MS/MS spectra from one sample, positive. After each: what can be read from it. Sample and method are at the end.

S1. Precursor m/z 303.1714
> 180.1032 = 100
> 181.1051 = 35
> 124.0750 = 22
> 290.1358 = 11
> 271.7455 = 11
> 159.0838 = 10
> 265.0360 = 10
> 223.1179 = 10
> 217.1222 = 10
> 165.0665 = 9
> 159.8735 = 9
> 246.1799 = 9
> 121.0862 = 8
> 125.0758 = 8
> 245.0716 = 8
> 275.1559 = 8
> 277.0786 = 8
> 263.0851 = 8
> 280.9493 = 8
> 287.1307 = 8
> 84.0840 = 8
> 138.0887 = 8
Assigned ions: 217.1222 C14H17O2+, 180.1032 C10H14NO2+, 165.0665 C8H9N2O2+, 124.0750 C7H10NO+, 121.0862 C5H13O3+. Ion formula probably C17H23N2O3+. Retention time: 2.9 min.

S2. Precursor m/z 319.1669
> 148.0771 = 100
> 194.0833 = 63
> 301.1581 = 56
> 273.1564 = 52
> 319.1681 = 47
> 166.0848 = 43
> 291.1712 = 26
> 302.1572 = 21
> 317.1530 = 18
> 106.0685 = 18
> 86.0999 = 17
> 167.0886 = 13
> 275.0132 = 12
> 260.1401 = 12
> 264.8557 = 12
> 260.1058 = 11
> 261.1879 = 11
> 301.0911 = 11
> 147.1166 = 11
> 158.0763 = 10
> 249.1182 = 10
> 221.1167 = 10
Losses from the precursor: CO to 291.1712. Ion formula probably C17H23N2O4+. This scan alone may not settle the call. Retention time: 3.3 min.

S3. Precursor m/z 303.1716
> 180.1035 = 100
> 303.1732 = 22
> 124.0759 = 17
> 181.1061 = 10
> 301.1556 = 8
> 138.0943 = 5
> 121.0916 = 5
Ion formula C17H23N2O3+; adduct and structure open. This scan alone may not settle the call. Retention time: 3.2 min.

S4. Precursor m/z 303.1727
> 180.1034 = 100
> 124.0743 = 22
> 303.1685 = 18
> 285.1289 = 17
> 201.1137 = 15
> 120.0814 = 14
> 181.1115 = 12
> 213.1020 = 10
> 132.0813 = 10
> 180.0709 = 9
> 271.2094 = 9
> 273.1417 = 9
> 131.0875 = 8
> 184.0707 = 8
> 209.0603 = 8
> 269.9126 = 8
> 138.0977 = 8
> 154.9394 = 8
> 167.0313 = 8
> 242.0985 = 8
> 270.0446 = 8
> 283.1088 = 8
C17H23N2O3+; most likely C17H22N2O3 as [M+H]+. No structure assigned. This scan alone may not settle the call. Retention time: 3.0 min.

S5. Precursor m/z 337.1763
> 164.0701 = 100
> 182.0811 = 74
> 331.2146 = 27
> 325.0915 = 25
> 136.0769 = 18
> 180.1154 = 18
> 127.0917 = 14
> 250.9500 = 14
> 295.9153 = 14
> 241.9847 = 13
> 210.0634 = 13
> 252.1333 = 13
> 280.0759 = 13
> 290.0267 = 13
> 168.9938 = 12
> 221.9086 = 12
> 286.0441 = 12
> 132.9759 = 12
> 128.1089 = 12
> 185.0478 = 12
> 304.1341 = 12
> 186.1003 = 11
C17H25N2O5+; most likely C17H24N2O5 as [M+H]+. No structure assigned. This scan alone may not settle the call. Retention time: 3.1 min.

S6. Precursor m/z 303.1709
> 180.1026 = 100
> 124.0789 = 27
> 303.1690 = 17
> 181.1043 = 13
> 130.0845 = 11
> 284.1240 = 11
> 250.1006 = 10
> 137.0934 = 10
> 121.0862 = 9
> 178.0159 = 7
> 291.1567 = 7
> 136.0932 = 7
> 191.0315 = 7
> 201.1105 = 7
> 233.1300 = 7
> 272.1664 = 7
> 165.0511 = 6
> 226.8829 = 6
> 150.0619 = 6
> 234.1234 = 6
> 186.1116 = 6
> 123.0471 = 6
Assigned ions: 233.1300 C13H17N2O2+, 180.1026 C10H14NO2+, 137.0934 C4H13N2O3+, 121.0862 C5H13O3+. C17H23N2O3+; most likely C17H22N2O3 as [M+H]+. No structure assigned. Retention time: 2.9 min.

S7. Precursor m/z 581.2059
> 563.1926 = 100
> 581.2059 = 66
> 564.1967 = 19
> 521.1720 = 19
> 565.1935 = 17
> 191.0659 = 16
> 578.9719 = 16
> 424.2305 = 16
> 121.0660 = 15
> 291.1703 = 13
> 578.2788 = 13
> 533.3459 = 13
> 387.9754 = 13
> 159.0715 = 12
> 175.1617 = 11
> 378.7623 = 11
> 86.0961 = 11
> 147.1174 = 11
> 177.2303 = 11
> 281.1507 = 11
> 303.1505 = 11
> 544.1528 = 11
Losses from the precursor: H2O to 563.1926. Low-mass fragments fit 147.1174 C11H15+, 121.0660 C8H9O+, 86.0961 C5H12N+. Retention time: 2.8 min.

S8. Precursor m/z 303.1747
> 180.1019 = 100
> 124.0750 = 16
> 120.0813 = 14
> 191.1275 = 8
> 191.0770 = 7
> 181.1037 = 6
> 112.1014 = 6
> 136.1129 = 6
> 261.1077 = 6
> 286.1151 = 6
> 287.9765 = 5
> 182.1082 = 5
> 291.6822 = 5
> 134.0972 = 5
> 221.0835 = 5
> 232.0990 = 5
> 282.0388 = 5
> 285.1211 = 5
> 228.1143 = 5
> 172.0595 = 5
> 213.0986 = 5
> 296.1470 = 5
Low-mass fragments fit 136.1129 C9H14N+. Candidate ion formulas, none certain: C14H27N2O3S+ (52% of fragment height). Retention time: 3.3 min.

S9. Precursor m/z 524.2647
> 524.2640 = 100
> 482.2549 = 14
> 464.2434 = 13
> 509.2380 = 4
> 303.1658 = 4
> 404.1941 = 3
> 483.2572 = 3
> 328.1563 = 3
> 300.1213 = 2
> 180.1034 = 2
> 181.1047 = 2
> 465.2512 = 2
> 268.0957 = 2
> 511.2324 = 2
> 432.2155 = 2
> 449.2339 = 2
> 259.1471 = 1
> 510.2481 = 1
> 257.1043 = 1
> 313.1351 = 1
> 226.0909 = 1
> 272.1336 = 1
Losses from the precursor: C2H2O to 482.2549, C2H4O2 to 464.2434, C2H5NO2 to 449.2339. Retention time: 3.2 min.

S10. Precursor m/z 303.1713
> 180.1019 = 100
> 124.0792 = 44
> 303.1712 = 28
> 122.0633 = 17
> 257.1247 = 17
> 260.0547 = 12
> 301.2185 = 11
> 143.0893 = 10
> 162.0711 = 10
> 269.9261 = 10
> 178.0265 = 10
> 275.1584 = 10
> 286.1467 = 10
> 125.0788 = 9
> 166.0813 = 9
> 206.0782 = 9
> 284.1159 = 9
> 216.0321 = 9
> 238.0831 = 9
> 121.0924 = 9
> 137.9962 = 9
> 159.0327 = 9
Ion formula probably C17H23N2O3+. Retention time: 2.9 min.

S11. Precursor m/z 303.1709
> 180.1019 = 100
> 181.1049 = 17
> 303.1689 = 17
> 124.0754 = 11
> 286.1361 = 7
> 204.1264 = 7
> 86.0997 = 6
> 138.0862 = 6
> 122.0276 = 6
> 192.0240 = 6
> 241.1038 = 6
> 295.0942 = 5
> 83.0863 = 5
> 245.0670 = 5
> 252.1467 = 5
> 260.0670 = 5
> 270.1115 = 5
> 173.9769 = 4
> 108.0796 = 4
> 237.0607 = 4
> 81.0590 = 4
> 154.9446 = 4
Fragments: 180.1019 C10H14NO2+, 124.0754 C7H10NO+, 83.0863 C6H11+. C17H23N2O3+; most likely C17H22N2O3 as [M+H]+. No structure assigned. Retention time: 3.0 min.

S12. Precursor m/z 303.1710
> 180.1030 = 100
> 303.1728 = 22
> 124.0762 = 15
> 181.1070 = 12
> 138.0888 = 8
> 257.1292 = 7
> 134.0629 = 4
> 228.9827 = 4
Fragment formulas: 180.1030 C10H14NO2+, 124.0762 C7H10NO+. C17H23N2O3+; most likely C17H22N2O3 as [M+H]+. No structure assigned. Retention time: 3.2 min.

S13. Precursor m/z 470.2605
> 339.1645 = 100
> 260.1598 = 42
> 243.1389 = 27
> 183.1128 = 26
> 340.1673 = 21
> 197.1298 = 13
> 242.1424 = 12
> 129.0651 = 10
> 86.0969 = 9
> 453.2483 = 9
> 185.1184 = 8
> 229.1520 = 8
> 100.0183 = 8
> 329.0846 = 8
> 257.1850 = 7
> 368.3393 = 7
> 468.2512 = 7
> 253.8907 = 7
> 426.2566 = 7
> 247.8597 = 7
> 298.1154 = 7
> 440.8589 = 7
Ion formula probably C21H36N5O7+. This scan alone may not settle the call. Retention time: 2.8 min.

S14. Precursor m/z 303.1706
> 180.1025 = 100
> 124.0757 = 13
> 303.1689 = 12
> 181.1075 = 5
C17H23N2O3+; most likely C17H22N2O3 as [M+H]+. No structure assigned. This scan alone may not settle the call. Retention time: 3.3 min.

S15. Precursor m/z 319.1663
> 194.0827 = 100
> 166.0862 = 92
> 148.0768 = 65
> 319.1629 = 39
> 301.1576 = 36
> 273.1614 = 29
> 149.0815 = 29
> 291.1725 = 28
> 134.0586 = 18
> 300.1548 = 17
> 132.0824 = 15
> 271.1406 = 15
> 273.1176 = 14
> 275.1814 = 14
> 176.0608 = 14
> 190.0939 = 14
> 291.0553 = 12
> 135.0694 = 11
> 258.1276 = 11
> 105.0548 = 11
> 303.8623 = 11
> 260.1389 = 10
Losses from the precursor: CO to 291.1725, CH2O2 to 273.1614. Peaks explained: 291.1725 C16H23N2O3+, 273.1614 C16H21N2O2+, 194.0827 C10H12NO3+, 166.0862 C9H12NO2+, 148.0768 C9H10NO+, 105.0548 C4H9O3+. C17H23N2O4+; most likely C17H22N2O4 as [M+H]+. No structure assigned. Retention time: 3.2 min.
Structure candidates for C17H22N2O4 [M+H]+, most likely first: CCc1c(Cc2[nH]c(C(=O)O)c(C)c2CC)[nH]c(C(=O)O)c1C 0.15 | none of these 0.85

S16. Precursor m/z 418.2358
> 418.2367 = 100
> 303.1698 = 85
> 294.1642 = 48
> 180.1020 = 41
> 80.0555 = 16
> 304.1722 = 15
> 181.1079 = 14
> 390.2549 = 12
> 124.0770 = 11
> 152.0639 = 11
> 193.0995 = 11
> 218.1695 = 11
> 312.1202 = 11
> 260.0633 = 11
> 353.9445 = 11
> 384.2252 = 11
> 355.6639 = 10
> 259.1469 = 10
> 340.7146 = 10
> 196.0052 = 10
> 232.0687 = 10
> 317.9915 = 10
Ion formula probably C23H28N7O+. This scan alone may not settle the call. Some main peaks are unassigned, so the spectrum may be mixed. Retention time: 3.0 min.

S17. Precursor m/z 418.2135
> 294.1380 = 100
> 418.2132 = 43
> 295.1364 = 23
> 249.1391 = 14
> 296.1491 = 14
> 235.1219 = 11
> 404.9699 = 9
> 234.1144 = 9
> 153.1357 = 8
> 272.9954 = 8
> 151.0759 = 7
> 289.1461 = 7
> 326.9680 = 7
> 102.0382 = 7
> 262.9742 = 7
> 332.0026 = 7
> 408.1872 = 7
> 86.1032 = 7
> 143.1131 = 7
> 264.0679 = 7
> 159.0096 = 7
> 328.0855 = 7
C25H28N3O3+; most likely C25H27N3O3 as [M+H]+. No structure assigned. This scan alone may not settle the call. Retention time: 3.4 min.

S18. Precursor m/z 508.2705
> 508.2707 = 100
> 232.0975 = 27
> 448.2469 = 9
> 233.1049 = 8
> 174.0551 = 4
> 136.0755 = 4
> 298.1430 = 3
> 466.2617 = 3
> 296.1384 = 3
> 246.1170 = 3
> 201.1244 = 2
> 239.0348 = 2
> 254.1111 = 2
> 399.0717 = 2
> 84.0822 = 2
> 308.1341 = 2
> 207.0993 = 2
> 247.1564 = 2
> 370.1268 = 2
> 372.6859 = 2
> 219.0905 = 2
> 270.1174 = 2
Losses from the precursor: C2H2O to 466.2617, C2H4O2 to 448.2469. Ion formula probably C30H38NO6+. Retention time: 3.2 min.

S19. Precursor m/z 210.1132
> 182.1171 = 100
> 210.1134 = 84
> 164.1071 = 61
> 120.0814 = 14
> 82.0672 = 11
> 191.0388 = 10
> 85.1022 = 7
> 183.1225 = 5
Losses from the precursor: CO to 182.1171, CH2O2 to 164.1071. Ion formula C11H16NO3+; adduct and structure open. This scan alone may not settle the call. Retention time: 3.0 min.

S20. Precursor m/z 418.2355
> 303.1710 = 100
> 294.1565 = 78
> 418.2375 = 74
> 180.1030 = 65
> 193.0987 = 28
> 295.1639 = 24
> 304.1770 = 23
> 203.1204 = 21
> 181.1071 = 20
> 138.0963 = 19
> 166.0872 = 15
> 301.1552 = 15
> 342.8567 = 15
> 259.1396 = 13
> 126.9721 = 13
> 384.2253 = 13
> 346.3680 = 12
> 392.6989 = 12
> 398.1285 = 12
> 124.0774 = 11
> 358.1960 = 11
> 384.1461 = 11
Ion formula probably C23H28N7O+. This scan alone may not settle the call. Retention time: 3.0 min.

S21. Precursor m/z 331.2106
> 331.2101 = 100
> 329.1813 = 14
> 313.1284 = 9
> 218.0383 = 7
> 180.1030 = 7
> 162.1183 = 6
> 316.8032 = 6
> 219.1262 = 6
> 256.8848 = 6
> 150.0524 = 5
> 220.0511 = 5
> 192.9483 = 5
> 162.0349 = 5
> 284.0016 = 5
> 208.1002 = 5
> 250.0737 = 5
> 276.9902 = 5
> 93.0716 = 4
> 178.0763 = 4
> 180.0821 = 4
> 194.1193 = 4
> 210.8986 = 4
Not annotated. Retention time: 3.1 min.

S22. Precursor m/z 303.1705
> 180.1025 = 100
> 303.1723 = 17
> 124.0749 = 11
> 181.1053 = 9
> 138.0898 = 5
Fragments: 180.1025 C10H14NO2+, 124.0749 C7H10NO+. Ion formula probably C17H23N2O3+. Retention time: 3.3 min.

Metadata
Sample origin: Homo sapiens
Instrument: impact
Clinical group: healthy
Extract: ethanol-water (9:1)
Material: feces
Method: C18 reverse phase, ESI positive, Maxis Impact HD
Time: day 6
Dataset: Malawi Legume Study
Tags: Stool, metabolomics
Repository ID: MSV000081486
